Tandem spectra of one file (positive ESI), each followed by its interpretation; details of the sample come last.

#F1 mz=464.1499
98.096 496 C6H12N+
148.076 90 C9H10NO+
164.070 198 C9H10NO2+
176.071 659 C10H10NO2+
177.074 50
218.117 227 C13H16NO2+
259.040 51 C11H13Cl2N2O+
301.086 999 C14H19Cl2N2O+
302.090 161
303.083 380
464.150 489 precursor
Annotation: [M+H]+ of C23H27Cl2N3O3; best candidate, uncertain: O=C1CCc2ccc(OCCCCN3CCN(c4ccc(O)c(Cl)c4Cl)CC3)cc2N1. Likely class: Diazinanes. Confidence 0.59. Retention time: 3.5 min.
Ranked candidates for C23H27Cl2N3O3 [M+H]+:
  O=C1CCc2ccc(OCCCCN3CCN(c4ccc(O)c(Cl)c4Cl)CC3)cc2N1 (0.59)
  O=C1CCc2ccc(OCCCCN3CC[N+]([O-])(c4cccc(Cl)c4Cl)CC3)cc2N1 (0.06)
  O=C1CCc2ccc(OCCCC[N+]3([O-])CCN(c4cccc(Cl)c4Cl)CC3)cc2N1 (0.05)
  other (0.30)

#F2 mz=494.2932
396.326 482 C27H42NO+ loss of H2O4S
397.329 170
414.336 999 C27H44NO2+ loss of SO3
415.340 265
494.294 178 precursor
Annotation: Likely formula C27H43NO5S ([M+H]+, ion C27H44NO5S+). Confidence 0.81. Retention time: 3.5 min.

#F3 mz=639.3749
55.055 100 C4H7+
83.086 102 C6H11+
126.092 68 C7H12NO+
180.102 76 C10H14NO2+
231.113 91 C13H15N2O2+
285.160 69 C17H21N2O2+
289.155 91 C16H21N2O3+
301.154 450 C17H21N2O3+
302.158 76
329.149 131 C18H21N2O4+
343.165 365 C19H23N2O4+
344.173 999 C19H24N2O4+•
345.176 200
468.249 808 C26H34N3O5+
469.253 220
593.333 331 C33H45N4O6+ loss of C2H6O
594.337 135
Annotation: Tentative composition C35H51N4O7+. Likely class: Tetrapyrroles and derivatives. Confidence 0.77. Retention time: 3.5 min.

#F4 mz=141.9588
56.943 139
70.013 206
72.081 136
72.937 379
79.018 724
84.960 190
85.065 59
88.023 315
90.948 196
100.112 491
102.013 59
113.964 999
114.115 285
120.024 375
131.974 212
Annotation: Likely iron adduct ion: FeC3H4NO2+. Confidence 0.97. Retention time: 3.5 min.

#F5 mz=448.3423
91.888 48
105.070 48 C8H9+
128.071 158 C6H10NO2+
136.062 45
161.132 47 C12H17+
430.331 999 C27H44NO3+ loss of H2O
431.334 367
432.338 42
Annotation: The ion is C27H46NO4+. Likely class: Steroids and steroid derivatives. This scan alone may not settle the call. Confidence 0.98. Retention time: 3.5 min.

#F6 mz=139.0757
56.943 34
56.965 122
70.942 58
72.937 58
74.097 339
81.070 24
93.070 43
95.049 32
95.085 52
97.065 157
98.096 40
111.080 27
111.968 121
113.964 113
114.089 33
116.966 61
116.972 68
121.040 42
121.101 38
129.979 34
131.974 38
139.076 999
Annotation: Tentative composition C8H11O2+. This spectrum alone may not be enough to confirm it. Retention time: 3.5 min.

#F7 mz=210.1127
69.070 216 C5H9+
81.070 187 C6H9+
83.086 246 C6H11+
93.070 253 C7H9+
95.086 157 C7H11+
97.065 147 C6H9O+
107.086 243 C8H11+
111.081 197 C7H11O+ loss of C4H5NO2
121.102 193 C9H13+ loss of C2H3NO3
133.102 148 C10H13+ loss of CH3NO3
135.081 217 C9H11O+ loss of C2H5NO2
136.076 412 C8H10NO+ loss of C3H6O2
146.030 267
149.060 234 C9H9O2+ loss of C2H7NO
149.133 345
151.112 240 C10H15O+ loss of CHNO2
164.070 999 C9H10NO2+ loss of C2H6O
165.074 168
166.159 414
167.143 136
194.155 152
210.112 714 precursor
Annotation: Tentative composition C11H16NO3+. Confidence 0.58. Retention time: 3.5 min.

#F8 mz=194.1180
58.066 211 C3H8N+
83.930 96
89.060 445
93.070 190 C7H9+
107.086 153 C8H11+ loss of C3H5NO2
108.081 305 C7H10N+ loss of C4H6O2
113.964 221
125.964 190
126.972 135
130.017 172
131.951 137
133.086 116
135.044 365 C8H7O2+ loss of C3H9N
135.117 511 C10H15+ loss of CHNO2
137.096 115 C9H13O+ loss of C2H3NO
141.971 233
142.978 158
149.060 111 C9H9O2+ loss of C2H7N
149.962 254
170.973 407
172.978 255
194.118 999 precursor
Annotation: Tentative composition C11H16NO2+. This scan alone may not settle the call. Confidence 0.82. Retention time: 3.5 min.

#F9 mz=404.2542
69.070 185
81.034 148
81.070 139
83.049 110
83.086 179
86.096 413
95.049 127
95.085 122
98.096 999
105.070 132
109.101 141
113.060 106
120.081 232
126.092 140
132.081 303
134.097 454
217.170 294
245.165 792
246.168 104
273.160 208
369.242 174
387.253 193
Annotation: Ranked ion formulas (unconfirmed): C22H34N3O4+, score 0.71. Top candidate: [M+H]+ of C22H33N3O4. Under C22H34N3O4+: peaks explained: 273.160 C16H21N2O2+, 245.165 C15H21N2O+, 217.170 C14H21N2+, 134.097 C9H12N+, 132.081 C9H10N+, 126.092 C7H12NO+, 120.081 C8H10N+, 113.060 C6H9O2+, 109.101 C8H13+, 105.070 C8H9+, 98.096 C6H12N+, 95.085 C7H11+, 95.049 C6H7O+, 86.096 C5H12N+, 83.086 C6H11+, 83.049 C5H7O+, 81.070 C6H9+, 81.034 C5H5O+, 69.070 C5H9+. Retention time: 3.5 min.

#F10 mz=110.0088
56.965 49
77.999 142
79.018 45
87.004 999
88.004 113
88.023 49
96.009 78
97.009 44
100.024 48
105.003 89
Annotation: Likely magnesium adduct ion: MgC3H4NO2+. Confidence 0.94. Retention time: 3.5 min.

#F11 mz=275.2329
81.070 101 C6H9+
85.065 88 C5H9O+
93.070 71 C7H9+
95.085 88 C7H11+
97.065 54 C6H9O+
107.086 96 C8H11+
109.101 92 C8H13+
119.086 53 C9H11+
120.081 54 C8H10N+
121.101 102 C9H13+
133.101 52 C10H13+
135.117 64 C10H15+
145.102 55 C11H13+
149.079 73
149.133 73 C11H17+
166.159 64 C11H20N+
195.138 59
212.165 999 C12H22NO2+ loss of C2H9NO
213.091 88
213.168 128
230.175 96 C12H24NO3+ loss of C2H7N
241.143 157
Annotation: Tentative composition C14H31N2O3+. This scan alone may not settle the call. Confidence 0.79. Retention time: 3.6 min.

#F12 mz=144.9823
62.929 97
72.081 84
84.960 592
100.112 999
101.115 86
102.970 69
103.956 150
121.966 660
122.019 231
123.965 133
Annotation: Likely inorganic or metal-containing ion. Confidence 0.80. Retention time: 3.6 min.

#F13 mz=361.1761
81.070 66 C6H9+
83.086 77 C6H11+
85.065 70 C5H9O+
90.977 297
93.070 76 C7H9+
95.085 67 C7H11+
97.065 61 C6H9O+
107.085 79 C8H11+
121.101 61 C9H13+
150.091 69 C9H12NO+
158.964 154
176.107 124 C11H14NO+
178.086 67 C10H12NO2+
220.097 355 C12H14NO3+
225.079 57
227.118 100 C14H15N2O+
236.128 327 C13H18NO3+
240.089 93
255.112 999 C15H15N2O2+
256.116 183
297.123 625 C17H17N2O3+ loss of C2H8O2
298.127 97
Annotation: Tentative composition C19H25N2O5+. Confidence 0.53. Retention time: 3.6 min.

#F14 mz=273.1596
90.977 85
120.081 545 C8H10N+
121.084 63
124.076 127 C7H10NO+
126.091 49 C7H12NO+
148.076 999 C9H10NO+
149.079 144
150.091 121 C9H12NO+
200.107 49 C13H14NO+ loss of C3H7NO
212.164 125
245.165 177 C15H21N2O+ loss of CO
273.160 944 precursor
Annotation: Tentative composition C16H21N2O2+. Another ion of the same compound would help confirm this. Confidence 0.60. Retention time: 3.6 min.

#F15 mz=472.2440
55.055 92 C4H7+
83.086 198 C6H11+
126.091 295 C7H12NO+
135.081 117 C9H11O+
147.080 94 C10H11O+
159.116 76 C12H15+
161.132 93 C12H17+
180.102 404 C10H14NO2+
255.211 107 C19H27+
269.128 241 C16H17N2O2+
273.221 143 C19H29O+
287.139 999 C16H19N2O3+
288.142 177
329.149 280
330.133 187 C18H20NO5+
330.152 77
346.148 136
347.160 714 C18H23N2O5+
348.163 94
412.223 212 C23H30N3O4+ loss of C2H4O2
412.321 80
472.244 839 precursor
Annotation: Tentative composition C25H34N3O6+. Confidence 0.59. Retention time: 3.6 min.

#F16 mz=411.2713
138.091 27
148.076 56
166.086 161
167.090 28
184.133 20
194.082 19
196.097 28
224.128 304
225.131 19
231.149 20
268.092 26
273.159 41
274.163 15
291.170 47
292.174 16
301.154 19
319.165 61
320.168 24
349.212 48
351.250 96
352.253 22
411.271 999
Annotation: Tentative composition C21H40NaO6+. Retention time: 3.6 min.

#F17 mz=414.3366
55.055 33 C4H7+
67.055 34 C5H7+
81.070 67 C6H9+
85.065 43 C5H9O+
89.060 42
91.888 51
105.070 32 C8H9+
107.086 39 C8H11+
112.076 129 C6H10NO+
119.086 33 C9H11+
121.101 36 C9H13+
126.091 92 C7H12NO+
135.117 58 C10H15+
159.117 56 C12H15+
185.132 34 C14H17+
224.128 65
225.131 37
289.118 40
290.139 95
364.946 34
405.070 33
414.336 999 precursor
Annotation: Tentative composition C27H44NO2+. Confidence 0.60. Retention time: 3.6 min.

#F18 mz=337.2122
55.055 163 C4H7+
81.070 87 C6H9+
83.086 362 C6H11+
85.028 273 C4H5O2+
85.065 52 C5H9O+
91.888 47
93.070 108 C7H9+
95.085 83 C7H11+
99.044 89 C5H7O2+
121.101 98 C9H13+
126.091 999 C7H12NO+
128.071 97 C6H10NO2+
133.101 81 C10H13+
135.117 63 C10H15+
138.092 75 C8H12NO+
147.117 57 C11H15+
166.086 650 C9H12NO2+
196.134 205 C11H18NO2+
212.128 104 C11H18NO3+
291.170 788 C16H23N2O3+ loss of C2H6O
292.173 139
337.213 68 precursor
Annotation: Tentative composition C18H29N2O4+. Confidence 0.57. Retention time: 3.6 min.

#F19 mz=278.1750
80.948 41
86.096 999 C5H12N+ (*N1CCCCC1)
87.100 61
112.076 69 C6H10NO+ (*C(=O)N1CCCCC1)
149.023 42 C8H5O3+
149.060 68 C9H9O2+
157.050 92
158.053 64
168.138 84 C10H18NO+ (*CCCCC(=O)N1CCCCC1)
278.175 737 precursor
Annotation: Likely O=C(CCCCc1ccc(O)c(O)c1)N1CCCCC1 (C16H23NO3, [M+H]+). Likely class: Piperidines. Confidence 0.78. Retention time: 3.7 min.
Ranked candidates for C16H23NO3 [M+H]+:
  O=C(CCCCc1ccc(O)c(O)c1)N1CCCCC1 (0.78)
  other (0.22)

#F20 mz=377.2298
72.081 36
81.070 38 C6H9+
85.065 29 C5H9O+
91.889 32
93.070 36 C7H9+
95.085 58 C7H11+
97.065 33 C6H9O+
107.085 34 C8H11+
109.101 37 C8H13+
121.101 38 C9H13+
123.081 33 C8H11O+
125.060 36 C7H9O2+
131.086 30 C10H11+
139.037 61 C5H8NaO3+
164.070 29
222.059 31
252.159 53
261.182 240 C15H26NaO2+
319.166 40
328.678 32
337.197 35
377.229 999 precursor
Annotation: Tentative composition C20H34NaO5+. Confidence 0.65. Retention time: 3.7 min.

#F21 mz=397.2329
70.065 127 C4H8N+
121.101 43 C9H13+
135.117 49 C10H15+
166.087 140 C9H12NO2+
180.066 162 C9H10NO3+
208.097 999 C11H14NO3+
209.100 122
226.107 874 C11H16NO4+
227.110 130
345.206 69
381.201 40
Annotation: Tentative composition C20H33N2O6+. Another ion of the same compound would help confirm this. Confidence 0.70. Retention time: 3.7 min.

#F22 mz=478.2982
380.331 999 C27H42N+ loss of H2O4S
381.334 303
398.341 347 C27H44NO+ loss of SO3
399.345 115
478.298 507 precursor
Annotation: Tentative composition C27H44NO4S+. Likely class: Steroids and steroid derivatives. Confidence 0.63. Retention time: 3.7 min.

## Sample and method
Organism or sample type: Homo sapiens
Acquired on: Q Exactive
Preparation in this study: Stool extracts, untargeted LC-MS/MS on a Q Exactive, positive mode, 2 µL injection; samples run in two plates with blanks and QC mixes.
Clinical group: schizophrenia
Material: stool
Method: positive mode, Q Exactive
Dataset: Schizophrenia and aging study
